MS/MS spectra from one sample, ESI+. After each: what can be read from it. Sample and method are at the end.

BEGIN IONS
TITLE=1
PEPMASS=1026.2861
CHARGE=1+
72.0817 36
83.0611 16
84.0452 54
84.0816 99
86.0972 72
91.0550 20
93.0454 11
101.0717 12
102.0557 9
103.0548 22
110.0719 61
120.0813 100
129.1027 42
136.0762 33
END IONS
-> By mass alone: 120.0813 C8H10N+, 110.0719 C5H8N3+, 86.0972 C5H12N+, 84.0816 C5H10N+, 84.0452 C4H6NO+. Observed at 5.9 min.

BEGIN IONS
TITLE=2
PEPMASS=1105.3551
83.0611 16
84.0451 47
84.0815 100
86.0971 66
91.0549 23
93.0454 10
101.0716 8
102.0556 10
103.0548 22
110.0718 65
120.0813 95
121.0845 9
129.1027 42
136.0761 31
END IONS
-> By mass alone: 120.0813 C8H10N+, 110.0718 C5H8N3+, 86.0971 C5H12N+, 84.0815 C5H10N+, 84.0451 C4H6NO+. Observed at 5.9 min.

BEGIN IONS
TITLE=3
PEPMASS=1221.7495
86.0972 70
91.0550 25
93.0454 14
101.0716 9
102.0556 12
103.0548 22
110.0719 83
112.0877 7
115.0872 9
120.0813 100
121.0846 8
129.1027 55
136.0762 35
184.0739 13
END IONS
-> By mass alone: 136.0762 C8H10NO+, 120.0813 C8H10N+, 110.0719 C5H8N3+, 91.0550 C7H7+, 86.0972 C5H12N+. Observed at 6.0 min.

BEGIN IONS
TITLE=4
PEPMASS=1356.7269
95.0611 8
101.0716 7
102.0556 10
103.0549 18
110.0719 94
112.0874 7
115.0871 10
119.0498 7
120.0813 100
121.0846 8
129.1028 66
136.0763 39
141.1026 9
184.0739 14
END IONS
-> By mass alone: 136.0763 C8H10NO+, 129.1028 C6H13N2O+, 120.0813 C8H10N+, 110.0719 C5H8N3+, 103.0549 C8H7+. Observed at 6.0 min.

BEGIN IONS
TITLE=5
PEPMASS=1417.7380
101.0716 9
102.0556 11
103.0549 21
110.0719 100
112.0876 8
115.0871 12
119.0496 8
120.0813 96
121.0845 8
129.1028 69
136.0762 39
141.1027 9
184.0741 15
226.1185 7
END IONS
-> By mass alone: 136.0762 C8H10NO+, 129.1028 C6H13N2O+, 120.0813 C8H10N+, 110.0719 C5H8N3+, 103.0549 C8H7+. Observed at 6.0 min.

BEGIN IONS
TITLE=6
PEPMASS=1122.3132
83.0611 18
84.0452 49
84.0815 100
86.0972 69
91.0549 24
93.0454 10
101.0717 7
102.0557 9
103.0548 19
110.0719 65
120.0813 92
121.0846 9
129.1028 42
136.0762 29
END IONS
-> By mass alone: 120.0813 C8H10N+, 110.0719 C5H8N3+, 86.0972 C5H12N+, 84.0815 C5H10N+, 84.0452 C4H6NO+. Observed at 6.0 min.

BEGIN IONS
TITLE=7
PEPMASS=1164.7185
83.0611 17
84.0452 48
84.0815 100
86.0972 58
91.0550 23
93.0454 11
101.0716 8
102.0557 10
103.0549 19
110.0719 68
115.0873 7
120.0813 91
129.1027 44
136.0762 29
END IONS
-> By mass alone: 120.0813 C8H10N+, 110.0719 C5H8N3+, 86.0972 C5H12N+, 84.0815 C5H10N+, 84.0452 C4H6NO+. Observed at 6.0 min.

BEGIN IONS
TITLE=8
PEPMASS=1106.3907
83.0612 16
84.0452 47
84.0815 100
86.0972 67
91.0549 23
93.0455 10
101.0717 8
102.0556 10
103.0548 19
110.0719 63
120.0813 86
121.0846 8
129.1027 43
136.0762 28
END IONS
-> By mass alone: 120.0813 C8H10N+, 110.0719 C5H8N3+, 86.0972 C5H12N+, 84.0815 C5H10N+, 84.0452 C4H6NO+. Observed at 6.0 min.

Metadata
Organism or sample type: Mus musculus
Mass spectrometer: Q Exactive Plus
Study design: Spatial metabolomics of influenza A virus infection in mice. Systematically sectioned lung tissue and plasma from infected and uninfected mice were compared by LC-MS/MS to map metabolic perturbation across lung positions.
Sample metadata: material: plasma; health: healthy; latitude and longitude as deposited: 35.19 N, 97.44 W; treatment: uninfected control; extract: methanol-water then dichloromethane-methanol; method: C8 reverse phase, positive polarity, ddMS2, Q Exactive Plus
Project: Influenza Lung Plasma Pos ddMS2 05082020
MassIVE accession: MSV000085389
